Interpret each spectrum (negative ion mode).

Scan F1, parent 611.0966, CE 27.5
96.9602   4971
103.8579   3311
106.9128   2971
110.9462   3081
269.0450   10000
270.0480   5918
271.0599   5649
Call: Tentative composition C30H24ClO12-.

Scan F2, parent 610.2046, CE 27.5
59.0138   5122 = C2H3O2-
71.0139   900 = C3H3O2-
122.0616   490 = C7H8NO-
132.0457   630 = C8H6NO-
134.0611   2959 = C8H8NO-
190.0515   460 = C10H8NO3-
211.1348   470 = C12H19O3-
239.1193   990 = C15H15N2O-
249.1049   430
251.1196   380
253.0626   380
277.0987   570 = C17H13N2O2-
278.1064   380
283.1094   3181 = C16H15N2O3-
295.1090   850 = C17H15N2O3-
306.1022   560
309.1241   540 = C18H17N2O3-
430.1780   2500 = C25H24N3O4-
490.1988   3259 = C27H28N3O6-
534.1884   10000 = C28H28N3O8- (loss of C2H4O3)
535.1888   630
566.2155   1050 = C29H32N3O9- (loss of CO2)
Call: Ion C30H32N3O11-, likely [M-H]- of C30H33N3O11; structure open. (p = 0.73).

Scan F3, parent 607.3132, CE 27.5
59.0139   8662 = C2H3O2-
71.0141   3081 = C3H3O2-
71.0503   1450 = C4H7O-
73.0295   2419 = C3H5O2-
87.0452   4509 = C4H7O2-
111.0459   400 = C6H7O2-
114.0747   510
115.0403   7632 = C5H7O3-
117.0560   6401 = C5H9O3-
197.0813   660 = C10H13O4-
215.0932   520 = C10H15O5-
221.2594   440
331.1919   1500 = C20H27O4-
349.2025   10000 = C20H29O5-
350.2104   540
401.2308   450
Call: Tentative composition C32H47O11-. (p = 0.65).

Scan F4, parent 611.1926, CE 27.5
65.0032   220
111.0090   350
124.0168   690
136.0167   230
139.0039   600
152.0117   690
166.9981   300
173.0610   200
225.0560   350
227.0710   250
243.0663   2700 = C14H11O4-
253.0505   570 = C15H9O4-
271.0613   10000 = C15H11O5-
272.0646   390
339.1248   550 = C20H19O5-
Call: Ion C35H31O10-, likely [M-H]- of C35H32O10; structure open. (p = 0.74).

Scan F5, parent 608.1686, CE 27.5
65.9987   680 = C3NO-
126.0199   810 = C5H4NO3-
136.0042   1560
163.9991   1420
164.0354   560 = C8H6NO3-
174.0197   4050
191.0464   5659 = C9H7N2O3-
216.0300   610 = C11H6NO4-
233.0566   1450 = C11H9N2O4-
242.0825   600 = C14H12NO3-
255.0665   3821 = C15H11O4-
268.0617   6968 = C15H10NO4-
270.0773   1710 = C15H12NO4-
280.0624   940 = C16H10NO4-
294.0781   880 = C17H12NO4-
322.0725   2419 = C19H16NS2-
432.1186   820 = C27H18N3OS-
442.1031   570 = C28H16N3OS-
460.1154   10000 = C25H22N3O2S2-
502.1265   2690 = C27H24N3O3S2-
564.1808   1100 = C33H30N3O2S2- (loss of CO2)
608.1625   1880 = C34H30N3O4S2- (precursor)
Call: Tentative composition C34H30N3O4S2-. (p = 0.60).
Structure candidates for C34H31N3O4S2 [M-H]-, most likely first: O=C(O)c1ccc(CCN2C(=O)C(=Cc3cc(-c4cnc5ccccc5c4)ccc3OCCN3CCCC3)SC2=S)cc1: 0.06; O=C(O)c1ccc(CCN2C(=O)C(=Cc3cc(-c4ccc5ncccc5c4)ccc3OCCN3CCCC3)SC2=S)cc1: 0.04; something else: 0.90

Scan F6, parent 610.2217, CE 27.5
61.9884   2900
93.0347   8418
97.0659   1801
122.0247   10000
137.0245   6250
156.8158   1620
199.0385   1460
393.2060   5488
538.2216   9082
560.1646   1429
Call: By mass alone: 97.0659 C6H9O-, 93.0347 C6H5O-. Commonly read as 93.0347 (phenolate), though other structures fit.

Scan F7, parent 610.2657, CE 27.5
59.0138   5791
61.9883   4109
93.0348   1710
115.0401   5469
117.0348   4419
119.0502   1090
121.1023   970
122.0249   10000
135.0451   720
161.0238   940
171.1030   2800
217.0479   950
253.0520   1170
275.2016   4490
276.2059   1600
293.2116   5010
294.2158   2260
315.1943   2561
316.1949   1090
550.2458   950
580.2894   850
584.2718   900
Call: By mass alone: 171.1030 C9H15O3-, 121.1023 C9H13-, 115.0401 C5H7O3-, 93.0348 C6H5O-, 59.0138 C2H3O2-. Commonly read as 93.0348 (phenolate), though other structures fit.

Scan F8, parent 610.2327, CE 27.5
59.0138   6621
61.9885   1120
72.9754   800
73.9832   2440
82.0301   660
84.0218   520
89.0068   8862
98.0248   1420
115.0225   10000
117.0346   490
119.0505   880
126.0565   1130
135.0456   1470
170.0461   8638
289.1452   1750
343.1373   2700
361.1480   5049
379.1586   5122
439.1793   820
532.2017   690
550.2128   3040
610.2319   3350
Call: Precursor loses C2H4O2 to 550.2128. Tentative formulas, best first: C29H40NO11S- 0.72. Assuming C29H40NO11S-: assigned ions: 550.2128 C27H36NO9S-, 532.2017 C27H34NO8S-, 439.1793 C22H31O7S-, 379.1586 C20H27O5S-, 361.1480 C20H25O4S-, 343.1373 C20H23O3S-, 289.1452 C17H21O4-, 170.0461 C7H8NO4-, 135.0456 C8H7O2-, 126.0565 C6H8NO2-, 119.0505 C8H7O-, 117.0346 C8H5O-, 115.0225 C5H7OS-, 98.0248 C4H4NO2-, 89.0068 C3H5OS-, 82.0301 C4H4NO-, 72.9754 C2HOS-, 59.0138 C2H3O2-.

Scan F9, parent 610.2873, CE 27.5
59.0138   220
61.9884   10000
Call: Tentative formulas, best first: C30H44NO12- 0.82.

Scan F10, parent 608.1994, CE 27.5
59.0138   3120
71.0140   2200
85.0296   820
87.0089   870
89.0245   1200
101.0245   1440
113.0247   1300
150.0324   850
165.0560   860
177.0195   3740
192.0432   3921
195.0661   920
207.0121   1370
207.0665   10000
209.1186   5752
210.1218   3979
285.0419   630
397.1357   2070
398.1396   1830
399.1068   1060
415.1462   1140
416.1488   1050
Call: By mass alone: 113.0247 C5H5O3-, 101.0245 C4H5O3-, 89.0245 C3H5O3-, 87.0089 C3H3O3-, 85.0296 C4H5O2-, 71.0140 C3H3O2-, 59.0138 C2H3O2-.

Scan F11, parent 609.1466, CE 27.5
109.0296   460 = C6H5O2-
133.0295   1170 = C8H5O2-
175.0399   460 = C10H7O3-
297.0410   560 = C16H9O6-
298.0480   1020 = C16H10O6-•
299.0559   410 = C16H11O6-
311.0563   910 = C17H11O6-
312.0645   1180 = C17H12O6-•
313.0725   1370 = C17H13O6-
327.0512   690 = C17H11O7-
339.0512   1770 = C18H11O7-
341.0670   800 = C18H13O7-
353.0662   580 = C19H13O7-
369.0616   5918 = C19H13O8-
381.0620   680 = C20H13O8-
399.0720   3960 = C20H15O9-
411.0706   480
429.0827   900 = C21H17O10-
471.0952   400 = C23H19O11-
489.1048   5181 = C23H21O12-
519.1147   1600 = C24H23O13- (loss of C3H6O3)
609.1464   10000 = C27H29O16- (precursor)
Call: [M-H]- of C27H30O16; probably Luteolin 6-C-glucoside 8-C-arabinoside, O=c1cc(-c2ccc(O)c(O)c2)oc2c(C3OC(CO)C(O)C(O)C3O)c(O)c(C3OC(CO)C(O)C(O)C3O)c(O)c12 or a near isomer. (p = 0.83).
Structure candidates for C27H30O16 [M-H]-, most likely first: Luteolin 6-C-glucoside 8-C-arabinoside, O=c1cc(-c2ccc(O)c(O)c2)oc2c(C3OC(CO)C(O)C(O)C3O)c(O)c(C3OC(CO)C(O)C(O)C3O)c(O)c12: 0.27; something else: 0.73

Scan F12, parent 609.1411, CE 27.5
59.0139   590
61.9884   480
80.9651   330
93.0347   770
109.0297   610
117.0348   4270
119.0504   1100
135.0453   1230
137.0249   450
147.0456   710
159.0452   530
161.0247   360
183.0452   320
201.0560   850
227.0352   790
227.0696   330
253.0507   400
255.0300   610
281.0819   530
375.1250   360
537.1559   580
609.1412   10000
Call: By mass alone: 109.0297 C6H5O2-, 93.0347 C6H5O-, 59.0139 C2H3O2-. Commonly read as 93.0347 (phenolate), though other structures fit.

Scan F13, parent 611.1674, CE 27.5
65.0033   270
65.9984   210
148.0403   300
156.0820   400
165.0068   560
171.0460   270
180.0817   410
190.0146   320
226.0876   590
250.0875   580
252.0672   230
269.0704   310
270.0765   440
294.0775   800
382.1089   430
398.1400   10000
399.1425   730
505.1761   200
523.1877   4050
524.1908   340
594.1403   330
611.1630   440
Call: Tentative formulas, best first: C33H27N2O10- 0.56. The first would be C33H28N2O10 as [M-H]-. Assuming C33H27N2O10-: fragment formulas: 523.1877 C31H27N2O6-, 398.1400 C25H20NO4-, 382.1089 C24H16NO4-, 294.0775 C17H12NO4-, 250.0875 C16H12NO2-, 226.0876 C14H12NO2-, 180.0817 C13H10N-, 156.0820 C11H10N-.

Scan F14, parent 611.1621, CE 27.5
81.0346   2050 = C5H5O-
97.0296   1920 = C5H5O2-
109.0296   2891 = C6H5O2-
111.0088   4141 = C5H3O3-
123.0452   1899 = C7H7O2-
125.0245   5049 = C6H5O3-
137.0245   4651 = C7H5O3-
139.0402   2310 = C7H7O3-
151.0401   2100 = C8H7O3-
153.0195   5942 = C7H5O4-
167.0350   2549 = C8H7O4-
179.0350   2649 = C9H7O4-
195.0298   2849 = C9H7O5-
209.0455   2820 = C10H9O5-
239.0563   2140 = C11H11O6-
261.0616   2020 = C10H13O8-
303.0730   3250 = C12H15O9-
345.0825   7700 = C14H17O10-
403.1038   2371 = C20H19O9-
465.1252   7710 = C18H25O14-
491.1205   2280 = C23H23O12-
611.1624   10000 = C27H31O16- (precursor)
Call: Tentatively Hydroxysafflor Yellow A, O=C1C(=C(O)C=Cc2ccc(O)cc2)C(O)=C(C2OC(CO)C(O)C(O)C2O)C(=O)C1(O)C1OC(CO)C(O)C(O)C1O (C27H32O16, [M-H]-). (p = 0.54).
Structure candidates for C27H32O16 [M-H]-, most likely first: Hydroxysafflor Yellow A, O=C1C(=C(O)C=Cc2ccc(O)cc2)C(O)=C(C2OC(CO)C(O)C(O)C2O)C(=O)C1(O)C1OC(CO)C(O)C(O)C1O: 0.54; O=C1C(=C(O)C=Cc2ccc(O)cc2)C(O)=C(C2OC(CO)C(O)C(O)C2O)C(=O)C1(O)C1OC(O)C(O)C(CO)C1O: 0.05; O=C1C(CC2(O)OCC(O)C(O)C2O)=C(O)C(=C(O)C=Cc2ccc(O)cc2)C(=O)C1(O)C1OC(CO)C(O)C(O)C1O: 0.03; O=C(C=Cc1ccc(O)cc1)C1=C(O)C(C(O)C2OCC(O)C(O)C2O)=C(O)C(O)(C2OC(CO)C(O)C(O)C2O)C1=O (in silico): 0.03; something else: 0.35

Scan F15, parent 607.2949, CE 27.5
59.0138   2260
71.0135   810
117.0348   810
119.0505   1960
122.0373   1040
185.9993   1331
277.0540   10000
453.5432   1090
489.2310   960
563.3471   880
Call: Tentative formulas, best first: C32H47O9S- 0.64. The first would be C32H48O9S as [M-H]-. Assuming C32H47O9S-: peaks explained: 489.2310 C27H37O6S-, 277.0540 C14H13O4S-, 119.0505 C8H7O-, 117.0348 C8H5O-, 71.0135 C3H3O2-, 59.0138 C2H3O2-.

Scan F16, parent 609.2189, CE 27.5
59.0139   10000 = C2H3O2-
71.0140   1240 = C3H3O2-
74.9910   2371
87.0088   730 = C3H3O3-
96.9599   1130
113.0249   940 = C5H5O3-
119.0504   2010 = C8H7O-
134.0373   740
135.0821   3279 = C9H11O-
145.0299   2649 = C9H5O2-
146.0330   720
162.0321   1910 = C9H6O3-•
165.0549   710
177.0564   2720 = C10H9O3-
285.0408   1030 = C15H9O6-
301.0349   870 = C15H9O7-
328.1329   990
361.1653   7329 = C20H25O6-
417.2043   690
463.1747   1040
475.2456   1851
505.2063   2430
Call: Ion C29H37O14-, likely [M-H]- of C29H38O14; structure open. (p = 0.82).
Structure candidates for C29H38O14 [M-H]-, most likely first: COc1cc(CC(CO)C(COC2OC(COC(=O)CC(=O)O)C(O)C(O)C2O)Cc2ccc(O)c(OC)c2)ccc1O (in silico): 0.15; something else: 0.85

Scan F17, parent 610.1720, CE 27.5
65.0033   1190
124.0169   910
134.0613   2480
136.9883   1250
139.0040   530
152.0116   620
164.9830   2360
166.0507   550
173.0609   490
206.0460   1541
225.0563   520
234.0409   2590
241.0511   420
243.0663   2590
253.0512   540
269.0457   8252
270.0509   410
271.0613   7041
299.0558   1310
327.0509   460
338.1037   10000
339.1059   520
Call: Tentative formulas, best first: C34H28NO10- 0.87. The first would be C34H29NO10 as [M-H]-. Assuming C34H28NO10-: fragment formulas: 338.1037 C19H16NO5-, 327.0509 C17H11O7-, 299.0558 C16H11O6-, 271.0613 C15H11O5-, 269.0457 C15H9O5-, 253.0512 C15H9O4-, 243.0663 C14H11O4-, 241.0511 C14H9O4-, 234.0409 C11H8NO5-, 225.0563 C14H9O3-, 206.0460 C10H8NO4-, 173.0609 C11H9O2-, 166.0507 C8H8NO3-, 134.0613 C8H8NO-, 65.0033 C4HO-.

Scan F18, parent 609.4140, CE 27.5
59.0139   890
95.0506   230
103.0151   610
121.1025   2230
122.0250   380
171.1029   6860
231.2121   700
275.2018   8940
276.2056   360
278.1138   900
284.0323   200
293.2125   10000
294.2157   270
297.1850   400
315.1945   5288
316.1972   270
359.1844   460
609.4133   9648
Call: By mass alone: 171.1029 C9H15O3-, 121.1025 C9H13-, 59.0139 C2H3O2-.

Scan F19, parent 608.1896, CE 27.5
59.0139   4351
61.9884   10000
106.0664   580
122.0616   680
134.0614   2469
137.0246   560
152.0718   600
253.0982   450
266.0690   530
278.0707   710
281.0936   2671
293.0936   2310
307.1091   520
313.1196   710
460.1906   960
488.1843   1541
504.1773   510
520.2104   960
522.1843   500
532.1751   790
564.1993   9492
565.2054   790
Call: Precursor loses CO2 to 564.1993. By mass alone: 152.0718 C8H10NO2-, 122.0616 C7H8NO-, 106.0664 C7H8N-, 59.0139 C2H3O2-.

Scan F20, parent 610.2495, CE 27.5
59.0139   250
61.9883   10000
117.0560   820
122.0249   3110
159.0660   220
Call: By mass alone: 117.0560 C5H9O3-. Tentative formulas, best first: C29H40NO13- 0.43.

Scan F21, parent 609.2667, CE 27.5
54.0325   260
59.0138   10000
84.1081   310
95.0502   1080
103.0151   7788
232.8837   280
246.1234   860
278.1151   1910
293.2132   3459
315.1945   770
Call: By mass alone: 95.0502 C6H7O-, 59.0138 C2H3O2-.

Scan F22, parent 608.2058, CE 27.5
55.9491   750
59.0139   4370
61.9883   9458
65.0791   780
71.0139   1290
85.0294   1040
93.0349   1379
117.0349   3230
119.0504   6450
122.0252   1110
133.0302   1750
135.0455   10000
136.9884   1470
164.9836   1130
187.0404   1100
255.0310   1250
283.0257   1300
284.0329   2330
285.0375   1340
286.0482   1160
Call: By mass alone: 93.0349 C6H5O-, 85.0294 C4H5O2-, 71.0139 C3H3O2-, 59.0139 C2H3O2-.

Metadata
Source given for the study: Scutellaria barbata
Instrument: Q Exactive
Dataset: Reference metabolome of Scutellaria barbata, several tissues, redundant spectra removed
